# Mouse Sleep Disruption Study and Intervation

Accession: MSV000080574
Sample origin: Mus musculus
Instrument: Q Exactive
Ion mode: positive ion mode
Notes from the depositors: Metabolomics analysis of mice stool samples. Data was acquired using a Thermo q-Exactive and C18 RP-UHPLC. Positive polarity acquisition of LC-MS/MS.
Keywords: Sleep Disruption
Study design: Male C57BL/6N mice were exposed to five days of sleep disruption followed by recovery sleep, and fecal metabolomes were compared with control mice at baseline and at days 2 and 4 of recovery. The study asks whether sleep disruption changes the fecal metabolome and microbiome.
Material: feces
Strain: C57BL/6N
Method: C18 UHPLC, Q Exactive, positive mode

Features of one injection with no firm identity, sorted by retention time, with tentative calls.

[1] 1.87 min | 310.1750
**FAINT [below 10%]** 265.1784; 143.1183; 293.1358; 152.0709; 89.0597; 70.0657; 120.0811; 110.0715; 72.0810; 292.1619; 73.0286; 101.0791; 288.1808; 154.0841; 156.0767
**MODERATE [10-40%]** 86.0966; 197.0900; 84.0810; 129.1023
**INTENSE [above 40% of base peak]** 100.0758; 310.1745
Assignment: Best ion formula, uncertain: C13H25N3NaO4+.
Fragment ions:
310.1745 precursor
197.0900 C7H14N2NaO3+
156.0767 C6H10N3O2+
154.0841 C6H13NNaO2+
152.0709 C8H10NO2+
143.1183 C7H15N2O+
129.1023 C6H13N2O+
120.0811 C8H10N+
110.0715 C5H8N3+
100.0758 C5H10NO+
89.0597 C4H9O2+
86.0966 C5H12N+
84.0810 C5H10N+
73.0286 C3H5O2+
72.0810 C4H10N+
70.0657 C4H8N+

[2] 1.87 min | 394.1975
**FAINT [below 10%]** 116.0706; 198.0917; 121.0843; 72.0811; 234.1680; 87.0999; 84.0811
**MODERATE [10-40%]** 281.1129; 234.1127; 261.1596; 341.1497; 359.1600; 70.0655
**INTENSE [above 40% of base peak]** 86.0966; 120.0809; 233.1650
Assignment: [M+H]+ of C19H27N3O6; a weak lead is Ile-Phe-Asp, CCC(C)C(N)C(=O)NC(Cc1ccccc1)C(=O)NC(CC(=O)O)C(=O)O or something close to it.
Structure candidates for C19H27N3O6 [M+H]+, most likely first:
Ile-Phe-Asp, CCC(C)C(N)C(=O)NC(Cc1ccccc1)C(=O)NC(CC(=O)O)C(=O)O: 50%
Leu-Phe-Asp, CC(C)CC(N)C(=O)NC(Cc1ccccc1)C(=O)NC(CC(=O)O)C(=O)O: 9%
none of these: 41%
Fragment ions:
359.1600 C19H23N2O5+ (H2O + NH3 lost)
341.1497 C19H21N2O4+ (2 H2O + NH3 lost)
281.1129 C13H17N2O5+
261.1596 C15H21N2O2+
234.1127 C13H16NO3+
233.1650 C14H21N2O+
198.0917 C13H12NO+
120.0809 C8H10N+
116.0706 C5H10NO2+
86.0966 C5H12N+
84.0811 C5H10N+
72.0811 C4H10N+
70.0655 C4H8N+

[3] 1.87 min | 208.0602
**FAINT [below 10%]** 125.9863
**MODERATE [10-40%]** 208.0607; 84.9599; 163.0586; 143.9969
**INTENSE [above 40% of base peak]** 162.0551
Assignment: C10H10NO4+; most likely C10H9NO4 as [M+H]+. No structure assigned. A better scan would help confirm this.
Fragment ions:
208.0607 precursor
162.0551 C9H8NO2+ (CH2O2 lost)

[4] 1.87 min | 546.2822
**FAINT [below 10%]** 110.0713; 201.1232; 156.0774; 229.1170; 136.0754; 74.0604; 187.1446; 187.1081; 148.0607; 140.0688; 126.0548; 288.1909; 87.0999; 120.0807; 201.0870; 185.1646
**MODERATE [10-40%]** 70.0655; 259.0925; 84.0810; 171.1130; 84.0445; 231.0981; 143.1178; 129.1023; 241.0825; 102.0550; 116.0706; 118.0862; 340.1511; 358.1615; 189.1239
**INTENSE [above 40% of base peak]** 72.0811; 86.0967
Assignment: Best ion formula, uncertain: C26H45NO9P+. This spectrum alone may not be enough to confirm it.
Fragment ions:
358.1615 C13H29NO8P+
340.1511 C13H27NO7P+
148.0607 C5H10NO4+
136.0754 C8H10NO+
126.0548 C6H8NO2+
120.0807 C8H10N+
118.0862 C5H12NO2+
116.0706 C5H10NO2+
102.0550 C4H8NO2+
86.0967 C5H12N+
84.0810 C5H10N+
84.0445 C4H6NO+
74.0604 C3H8NO+
72.0811 C4H10N+
70.0655 C4H8N+

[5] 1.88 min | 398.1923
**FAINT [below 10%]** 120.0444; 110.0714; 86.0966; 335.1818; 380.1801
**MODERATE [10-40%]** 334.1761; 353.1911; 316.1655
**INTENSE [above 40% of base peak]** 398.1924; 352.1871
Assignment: Best ion formula, uncertain: C18H28N3O7+.
Fragment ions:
398.1924 precursor
380.1801 C18H26N3O6+ (H2O lost)
352.1871 C17H26N3O5+ (CH2O2 lost)
334.1761 C17H24N3O4+ (CH2O2 + H2O lost)
316.1655 C17H22N3O3+ (CH6O4 lost)
120.0444 C7H6NO+
110.0714 C5H8N3+
86.0966 C5H12N+

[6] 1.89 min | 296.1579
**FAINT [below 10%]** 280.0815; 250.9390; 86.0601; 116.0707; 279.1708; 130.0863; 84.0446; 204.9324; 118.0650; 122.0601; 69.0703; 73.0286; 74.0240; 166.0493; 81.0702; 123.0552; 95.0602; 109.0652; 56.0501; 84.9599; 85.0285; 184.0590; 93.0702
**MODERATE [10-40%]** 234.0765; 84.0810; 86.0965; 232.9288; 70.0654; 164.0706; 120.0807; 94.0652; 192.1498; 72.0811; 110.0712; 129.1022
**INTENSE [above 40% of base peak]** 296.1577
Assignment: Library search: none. No confident formula. Low-mass fragments fit 130.0863 C6H12NO2+, 116.0707 C5H10NO2+, 110.0712 C5H8N3+, 109.0652 C7H9O+, 95.0602 C5H7N2+, 94.0652 C6H8N+, 93.0702 C7H9+, 86.0965 C5H12N+, 86.0601 C4H8NO+, 85.0285 C4H5O2+, 84.0810 C5H10N+, 84.0446 C4H6NO+, 81.0702 C6H9+, 74.0240 C2H4NO2+, 73.0286 C3H5O2+, 72.0811 C4H10N+, 70.0654 C4H8N+, 69.0703 C5H9+, 56.0501 C3H6N+. Commonly read as 110.0712 (histidine immonium), 86.0965 (leucine or isoleucine immonium), 84.0810 (lysine or pipecolate immonium), though other structures fit.

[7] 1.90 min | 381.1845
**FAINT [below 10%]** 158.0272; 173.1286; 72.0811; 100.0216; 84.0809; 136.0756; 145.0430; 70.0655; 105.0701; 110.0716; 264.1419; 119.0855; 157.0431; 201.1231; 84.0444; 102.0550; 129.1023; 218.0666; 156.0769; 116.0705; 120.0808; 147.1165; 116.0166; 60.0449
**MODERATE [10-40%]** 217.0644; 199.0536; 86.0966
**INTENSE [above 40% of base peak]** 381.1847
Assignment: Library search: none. Candidate ion formulas, none certain: C19H29N2O4S+, score 0.52. The first would be C19H28N2O4S as [M+H]+. Under C19H29N2O4S+: fragment formulas: 264.1419 C15H22NOS+, 217.0644 C8H13N2O3S+, 201.1231 C9H17N2O3+, 173.1286 C8H17N2O2+, 158.0272 C6H8NO2S+, 157.0431 C6H9N2OS+, 147.1165 C11H15+, 145.0430 C5H9N2OS+, 136.0756 C8H10NO+, 129.1023 C6H13N2O+, 120.0808 C8H10N+, 119.0855 C9H11+, 116.0705 C5H10NO2+, 116.0166 C4H6NOS+, 105.0701 C8H9+, 102.0550 C4H8NO2+, 100.0216 C4H6NS+, 86.0966 C5H12N+, 84.0809 C5H10N+, 84.0444 C4H6NO+, 72.0811 C4H10N+, 70.0655 C4H8N+, 60.0449 C2H6NO+.

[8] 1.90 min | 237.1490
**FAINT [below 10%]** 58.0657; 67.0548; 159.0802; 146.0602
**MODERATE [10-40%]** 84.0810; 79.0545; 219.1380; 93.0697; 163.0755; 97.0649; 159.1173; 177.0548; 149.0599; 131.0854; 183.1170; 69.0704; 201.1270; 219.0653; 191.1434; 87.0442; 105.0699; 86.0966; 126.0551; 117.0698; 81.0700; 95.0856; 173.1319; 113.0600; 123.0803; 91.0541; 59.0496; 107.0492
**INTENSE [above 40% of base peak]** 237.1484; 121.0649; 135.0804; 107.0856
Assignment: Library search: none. No confident formula. Neutral losses: H2O to 219.1380, 2 H2O to 201.1270, CH2O2 to 191.1434, 3 H2O to 183.1170. Low-mass fragments fit 173.1319 C13H17+, 159.1173 C12H15+, 131.0854 C10H11+, 121.0649 C8H9O+, 117.0698 C9H9+, 113.0600 C6H9O2+, 107.0856 C8H11+, 105.0699 C8H9+, 97.0649 C6H9O+, 95.0856 C7H11+, 93.0697 C7H9+, 91.0541 C7H7+, 87.0442 C4H7O2+, 86.0966 C5H12N+, 84.0810 C5H10N+, 81.0700 C6H9+, 79.0545 C6H7+, 69.0704 C5H9+, 67.0548 C5H7+, 59.0496 C3H7O+, 58.0657 C3H8N+. Commonly read as 86.0966 (leucine or isoleucine immonium), 84.0810 (lysine or pipecolate immonium), though other structures fit.

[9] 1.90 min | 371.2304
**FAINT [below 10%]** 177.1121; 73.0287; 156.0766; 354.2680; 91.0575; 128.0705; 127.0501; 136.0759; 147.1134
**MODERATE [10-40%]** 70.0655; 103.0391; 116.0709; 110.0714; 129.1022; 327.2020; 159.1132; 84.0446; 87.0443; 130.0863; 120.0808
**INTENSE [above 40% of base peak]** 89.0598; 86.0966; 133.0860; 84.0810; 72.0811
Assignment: C17H31N4O5+; most likely C17H30N4O5 as [M+H]+. No structure assigned. A better scan would help confirm this.
Structure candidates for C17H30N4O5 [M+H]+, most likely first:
CC(C)C(N)C(=O)NCC(=O)NC(C(=O)N1CCCC1C(=O)O)C(C)C (in silico): 12%
CC(C)C(NC(=O)CN)C(=O)NC(C(=O)N1CCCC1C(=O)O)C(C)C (in silico): 3%
none of these: 85%
Fragment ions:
327.2020 C15H27N4O4+ (C2H4O lost)
159.1132 C7H15N2O2+
156.0766 C6H10N3O2+
147.1134 C6H15N2O2+
136.0759 C8H10NO+
130.0863 C6H12NO2+
129.1022 C6H13N2O+
128.0705 C6H10NO2+
127.0501 C5H7N2O2+
120.0808 C8H10N+
116.0709 C5H10NO2+
110.0714 C5H8N3+
103.0391 C4H7O3+
87.0443 C4H7O2+
86.0966 C5H12N+
84.0810 C5H10N+
84.0446 C4H6NO+
73.0287 C3H5O2+
72.0811 C4H10N+
70.0655 C4H8N+

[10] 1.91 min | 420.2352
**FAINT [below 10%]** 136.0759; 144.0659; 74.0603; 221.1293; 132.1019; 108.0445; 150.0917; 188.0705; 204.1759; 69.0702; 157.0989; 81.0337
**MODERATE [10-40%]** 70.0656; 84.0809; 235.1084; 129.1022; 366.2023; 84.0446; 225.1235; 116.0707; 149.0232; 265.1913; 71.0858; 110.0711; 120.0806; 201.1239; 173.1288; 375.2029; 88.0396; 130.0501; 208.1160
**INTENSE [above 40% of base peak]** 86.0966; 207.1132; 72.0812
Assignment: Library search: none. No confident formula. Neutral losses: 3 H2O to 366.2023. Low-mass fragments fit 173.1288 C8H17N2O2+, 144.0659 C6H10NO3+, 136.0759 C8H10NO+, 130.0501 C5H8NO3+, 120.0806 C8H10N+, 116.0707 C5H10NO2+, 110.0711 C5H8N3+, 88.0396 C3H6NO2+, 86.0966 C5H12N+, 84.0809 C5H10N+, 84.0446 C4H6NO+, 74.0603 C3H8NO+, 72.0812 C4H10N+, 71.0858 C5H11+, 70.0656 C4H8N+. Commonly read as 86.0966 (leucine or isoleucine immonium), 84.0809 (lysine or pipecolate immonium), 84.0446 (glutamate or glutamine fragment), though other structures fit.

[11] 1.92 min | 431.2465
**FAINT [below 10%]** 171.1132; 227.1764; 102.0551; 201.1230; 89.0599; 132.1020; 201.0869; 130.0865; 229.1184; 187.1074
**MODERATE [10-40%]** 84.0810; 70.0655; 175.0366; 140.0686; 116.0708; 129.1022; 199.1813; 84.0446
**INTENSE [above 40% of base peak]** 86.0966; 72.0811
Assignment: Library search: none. No confident formula. Low-mass fragments fit 171.1132 C8H15N2O2+, 130.0865 C6H12NO2+, 116.0708 C5H10NO2+, 102.0551 C4H8NO2+, 89.0599 C4H9O2+, 86.0966 C5H12N+, 84.0810 C5H10N+, 84.0446 C4H6NO+, 72.0811 C4H10N+, 70.0655 C4H8N+. Commonly read as 86.0966 (leucine or isoleucine immonium), 84.0810 (lysine or pipecolate immonium), 70.0655 (proline immonium), though other structures fit.

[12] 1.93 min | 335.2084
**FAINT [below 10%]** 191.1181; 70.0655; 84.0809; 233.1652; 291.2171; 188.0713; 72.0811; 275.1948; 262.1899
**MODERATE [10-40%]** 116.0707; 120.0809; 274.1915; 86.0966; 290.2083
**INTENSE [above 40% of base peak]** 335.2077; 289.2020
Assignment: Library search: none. Candidate ion formulas, none certain: C17H27N4O3+, score 0.64. The first would be C17H26N4O3 as [M+H]+. Under C17H27N4O3+: fragments: 291.2171 C16H27N4O+, 289.2020 C16H25N4O+, 274.1915 C16H24N3O+, 233.1652 C14H21N2O+, 191.1181 C11H15N2O+, 188.0713 C11H10NO2+, 120.0809 C8H10N+, 116.0707 C5H10NO2+, 86.0966 C5H12N+, 84.0809 C5H10N+, 72.0811 C4H10N+, 70.0655 C4H8N+. Neutral losses: CH2O2 to 289.2020.

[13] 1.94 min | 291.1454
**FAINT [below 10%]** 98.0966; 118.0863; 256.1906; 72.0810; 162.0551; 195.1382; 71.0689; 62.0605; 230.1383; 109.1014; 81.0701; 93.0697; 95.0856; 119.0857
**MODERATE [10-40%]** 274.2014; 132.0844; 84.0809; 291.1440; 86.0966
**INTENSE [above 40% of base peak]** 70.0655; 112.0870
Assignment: Best ion formula, uncertain: C14H19N4O3+. This spectrum alone may not be enough to confirm it.
Structure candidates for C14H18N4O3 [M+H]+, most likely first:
N=C(N)NCC(O)CC(=O)NC(=O)C=Cc1ccccc1 (in silico): 13%
none of these: 87%
Fragment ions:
291.1440 precursor
195.1382 C12H19O2+ (C2N4O lost)
162.0551 C9H8NO2+
119.0857 C9H11+
118.0863 C5H12NO2+
112.0870 C5H10N3+
109.1014 C8H13+
98.0966 C6H12N+
95.0856 C7H11+
93.0697 C7H9+
86.0966 C5H12N+
84.0809 C5H10N+
81.0701 C6H9+
72.0810 C4H10N+
70.0655 C4H8N+
62.0605 C2H8NO+

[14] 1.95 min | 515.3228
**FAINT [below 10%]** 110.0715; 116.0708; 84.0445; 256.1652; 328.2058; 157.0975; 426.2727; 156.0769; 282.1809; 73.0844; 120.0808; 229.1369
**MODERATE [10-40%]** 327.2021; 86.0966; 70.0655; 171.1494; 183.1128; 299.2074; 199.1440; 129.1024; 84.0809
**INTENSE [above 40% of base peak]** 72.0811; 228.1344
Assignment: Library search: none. Candidate ion formulas, none certain: C28H43N4O5+, score 0.13. Low-mass fragments fit 171.1494 C9H19N2O+, 129.1024 C6H13N2O+, 116.0708 C5H10NO2+, 86.0966 C5H12N+, 84.0809 C5H10N+, 84.0445 C4H6NO+, 72.0811 C4H10N+, 70.0655 C4H8N+. Commonly read as 86.0966 (leucine or isoleucine immonium), 70.0655 (proline immonium), though other structures fit.

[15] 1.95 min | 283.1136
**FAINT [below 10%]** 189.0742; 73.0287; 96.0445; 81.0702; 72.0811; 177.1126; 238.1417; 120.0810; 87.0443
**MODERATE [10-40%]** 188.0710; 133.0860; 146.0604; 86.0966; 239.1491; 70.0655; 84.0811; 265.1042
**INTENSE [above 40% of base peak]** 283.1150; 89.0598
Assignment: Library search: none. No confident formula. Neutral losses: H2O to 265.1042. Low-mass fragments fit 89.0598 C4H9O2+, 81.0702 C6H9+, 73.0287 C3H5O2+, 72.0811 C4H10N+, 70.0655 C4H8N+. Commonly read as 89.0598 (polyethylene glycol unit), 70.0655 (proline immonium), though other structures fit.

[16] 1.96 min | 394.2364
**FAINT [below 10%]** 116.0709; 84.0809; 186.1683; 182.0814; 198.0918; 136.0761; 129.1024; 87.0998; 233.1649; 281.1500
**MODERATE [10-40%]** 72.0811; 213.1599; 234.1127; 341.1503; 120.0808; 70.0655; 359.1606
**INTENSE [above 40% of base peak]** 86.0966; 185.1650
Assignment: C20H32N3O5+; most likely C20H31N3O5 as [M+H]+. No structure assigned.
Structure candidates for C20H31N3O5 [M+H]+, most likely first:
Ile-Val-Tyr, CCC(C)C(N)C(=O)NC(C(=O)NC(Cc1ccc(O)cc1)C(=O)O)C(C)C: 6%
Val-Ile-Tyr, CCC(C)C(NC(=O)C(N)C(C)C)C(=O)NC(Cc1ccc(O)cc1)C(=O)O: 5%
none of these: 89%
Fragment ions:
281.1500 C14H21N2O4+
234.1127 C13H16NO3+
233.1649 C14H21N2O+
213.1599 C11H21N2O2+
198.0918 C13H12NO+
185.1650 C10H21N2O+
182.0814 C9H12NO3+
136.0761 C8H10NO+
129.1024 C6H13N2O+
120.0808 C8H10N+
116.0709 C5H10NO2+
86.0966 C5H12N+
84.0809 C5H10N+
72.0811 C4H10N+
70.0655 C4H8N+
